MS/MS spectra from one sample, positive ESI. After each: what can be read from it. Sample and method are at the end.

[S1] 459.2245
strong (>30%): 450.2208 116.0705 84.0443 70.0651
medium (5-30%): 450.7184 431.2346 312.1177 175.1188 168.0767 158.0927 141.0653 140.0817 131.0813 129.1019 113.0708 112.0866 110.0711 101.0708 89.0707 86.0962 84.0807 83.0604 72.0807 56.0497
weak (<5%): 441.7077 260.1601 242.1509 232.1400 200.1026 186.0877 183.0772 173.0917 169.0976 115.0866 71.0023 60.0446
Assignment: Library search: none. Formula: undetermined. Low-mass fragments fit 168.0767 C7H10N3O2+, 141.0653 C6H9N2O2+, 140.0817 C6H10N3O+, 131.0813 C5H11N2O2+, 129.1019 C6H13N2O+, 116.0705 C5H10NO2+, 113.0708 C5H9N2O+, 112.0866 C5H10N3+, 110.0711 C5H8N3+, 101.0708 C4H9N2O+, 89.0707 C3H9N2O+, 86.0962 C5H12N+, 84.0807 C5H10N+, 84.0443 C4H6NO+, 83.0604 C4H7N2+, 72.0807 C4H10N+, 70.0651 C4H8N+, 56.0497 C3H6N+. Often a marker: 86.0962 (leucine or isoleucine immonium), 84.0807 (lysine or pipecolate immonium), 84.0443 (glutamate or glutamine fragment); isomers are possible. It comes off at 0.9 min.

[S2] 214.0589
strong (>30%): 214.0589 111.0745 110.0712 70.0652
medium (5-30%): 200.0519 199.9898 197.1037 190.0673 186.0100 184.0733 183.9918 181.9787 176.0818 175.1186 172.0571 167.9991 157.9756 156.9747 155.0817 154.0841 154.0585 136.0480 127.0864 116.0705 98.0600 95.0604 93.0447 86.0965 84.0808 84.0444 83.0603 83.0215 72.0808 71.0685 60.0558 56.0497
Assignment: Tentative composition C6H13KN3O3+. The call may need more than this one scan. Estimated probability 0.54. It comes off at 0.3 min.
Possible structures for C6H13N3O3 [M+K]+ (probability): Citrulline, NC(=O)NCCCC(N)C(=O)O, p=38%; none of these, p=62%
Peak formulas, by exact mass: m/z 56.0497 C3H6N+; m/z 70.0652 C4H8N+; m/z 72.0808 C4H10N+; m/z 83.0603 C4H7N2+; m/z 84.0444 C4H6NO+; m/z 84.0808 C5H10N+; m/z 86.0965 C5H12N+; m/z 93.0447 C5H5N2+; m/z 95.0604 C5H7N2+; m/z 98.0600 C5H8NO+; m/z 110.0712 C5H8N3+; m/z 116.0705 C5H10NO2+ (CH3KN2O lost); m/z 127.0864 C6H11N2O+ (H2KNO2 lost); m/z 214.0589 precursor

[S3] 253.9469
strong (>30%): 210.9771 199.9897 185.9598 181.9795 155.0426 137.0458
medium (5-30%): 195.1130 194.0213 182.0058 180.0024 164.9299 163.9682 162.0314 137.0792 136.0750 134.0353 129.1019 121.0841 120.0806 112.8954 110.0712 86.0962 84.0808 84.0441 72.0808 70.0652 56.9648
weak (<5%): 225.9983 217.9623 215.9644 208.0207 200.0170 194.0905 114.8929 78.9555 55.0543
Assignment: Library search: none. Formula: undetermined. It comes off at 0.3 min.

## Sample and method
Source: Mus musculus
Instrument: Q Exactive
Material: stomach tissue
Method: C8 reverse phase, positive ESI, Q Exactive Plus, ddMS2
Stomach position: right
Health: uninfected
Time: 89 days
Title: Mice GIMap Stomach Positive
Accession: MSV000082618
